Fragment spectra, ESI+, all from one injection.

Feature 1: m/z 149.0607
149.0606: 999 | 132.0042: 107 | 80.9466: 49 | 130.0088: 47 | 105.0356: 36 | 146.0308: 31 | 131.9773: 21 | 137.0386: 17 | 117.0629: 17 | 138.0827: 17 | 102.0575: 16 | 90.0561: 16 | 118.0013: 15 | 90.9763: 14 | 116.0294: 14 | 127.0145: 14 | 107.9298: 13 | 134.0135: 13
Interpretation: Unknown. RT 6.1 min.

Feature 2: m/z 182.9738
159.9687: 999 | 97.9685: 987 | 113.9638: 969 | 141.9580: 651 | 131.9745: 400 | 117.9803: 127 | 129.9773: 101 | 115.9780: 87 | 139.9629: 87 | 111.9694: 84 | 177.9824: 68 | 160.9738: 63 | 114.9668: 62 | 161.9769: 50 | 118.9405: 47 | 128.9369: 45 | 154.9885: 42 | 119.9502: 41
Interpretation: Reads as inorganic or metal-containing ion. (p = 0.80). RT 15.0 min.

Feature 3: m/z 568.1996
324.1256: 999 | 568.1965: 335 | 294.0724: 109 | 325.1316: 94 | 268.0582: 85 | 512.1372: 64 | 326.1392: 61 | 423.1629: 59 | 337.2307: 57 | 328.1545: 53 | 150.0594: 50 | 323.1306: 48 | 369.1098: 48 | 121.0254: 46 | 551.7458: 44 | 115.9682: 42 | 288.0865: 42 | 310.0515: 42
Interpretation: [M+H]+ of C33H29NO8; best candidate, uncertain: Cn1c2c(OC3c4c(ccc5ccc(=O)oc45)OC(C)(C)C3O)cccc2c(=O)c2c(O)cc3c(c21)C=CC(C)(C)O3. Likely class: Quinolines and derivatives. This scan alone may not settle the call. (p = 0.54). RT 7.7 min.
Peaks: m/z 568.1965 C33H30NO8+ precursor; m/z 512.1372 C29H22NO8+; m/z 423.1629 C28H23O4+; m/z 328.1545 C19H22NO4+; m/z 326.1392 C19H20NO4+; m/z 324.1256 C19H18NO4+; m/z 323.1306 C20H19O4+; m/z 288.0865 C15H14NO5+
Chance of each structure for C33H29NO8 [M+H]+: Cn1c2c(OC3c4c(ccc5ccc(=O)oc45)OC(C)(C)C3O)cccc2c(=O)c2c(O)cc3c(c21)C=CC(C)(C)O3 (54%); none of these (46%)

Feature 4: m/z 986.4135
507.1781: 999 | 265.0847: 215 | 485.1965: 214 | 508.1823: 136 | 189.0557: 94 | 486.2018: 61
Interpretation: C60H60NO12+; most likely C30H28O6 as [2M+NH4]+. No structure assigned. Likely class: Coumarins and derivatives. This ion alone may not settle the call. (p = 0.81). RT 7.8 min.
Peaks: m/z 485.1965 C30H29O6+; m/z 265.0847 C17H13O3+; m/z 189.0557 C11H9O3+

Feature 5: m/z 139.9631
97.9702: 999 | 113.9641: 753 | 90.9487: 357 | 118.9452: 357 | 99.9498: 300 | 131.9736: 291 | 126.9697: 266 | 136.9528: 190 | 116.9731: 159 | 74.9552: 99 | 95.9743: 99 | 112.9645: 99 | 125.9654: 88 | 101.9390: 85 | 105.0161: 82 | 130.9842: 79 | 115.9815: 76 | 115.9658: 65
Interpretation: Reads as inorganic or metal-containing ion. (p = 0.80). RT 15.0 min.

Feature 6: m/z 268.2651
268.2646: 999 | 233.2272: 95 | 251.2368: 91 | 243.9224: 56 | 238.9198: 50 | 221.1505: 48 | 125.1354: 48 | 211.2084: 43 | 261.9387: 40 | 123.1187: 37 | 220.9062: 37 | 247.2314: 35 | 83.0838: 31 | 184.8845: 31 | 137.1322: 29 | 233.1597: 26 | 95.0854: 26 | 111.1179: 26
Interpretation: Ion formula probably C17H34NO+. This scan alone may not settle the call. RT 9.1 min.

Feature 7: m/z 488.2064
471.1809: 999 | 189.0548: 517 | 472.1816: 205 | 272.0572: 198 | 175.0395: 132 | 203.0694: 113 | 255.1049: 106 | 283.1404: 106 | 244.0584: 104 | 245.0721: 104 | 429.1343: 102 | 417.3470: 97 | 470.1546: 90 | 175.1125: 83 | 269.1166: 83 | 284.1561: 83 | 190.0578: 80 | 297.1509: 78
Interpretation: Ion formula probably C29H30NO6+. (p = 0.63). RT 7.0 min.
Peaks: m/z 471.1809 C29H27O6+; m/z 429.1343 C26H21O6+; m/z 297.1509 C19H21O3+; m/z 272.0572 C14H10NO5+; m/z 269.1166 C17H17O3+; m/z 203.0694 C12H11O3+; m/z 189.0548 C11H9O3+; m/z 175.1125 C12H15O+; m/z 175.0395 C10H7O3+

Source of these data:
Organism: Citrus sinensis
Acquired on: maXis 4G
Preparation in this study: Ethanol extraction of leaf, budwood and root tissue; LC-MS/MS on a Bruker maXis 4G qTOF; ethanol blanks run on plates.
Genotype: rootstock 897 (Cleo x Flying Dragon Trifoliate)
Disease rating: 4
Health: Sick
Strain: Ruby Red scion
Extract: ethanol
Material: Roots
Setting: orchard grove
Title: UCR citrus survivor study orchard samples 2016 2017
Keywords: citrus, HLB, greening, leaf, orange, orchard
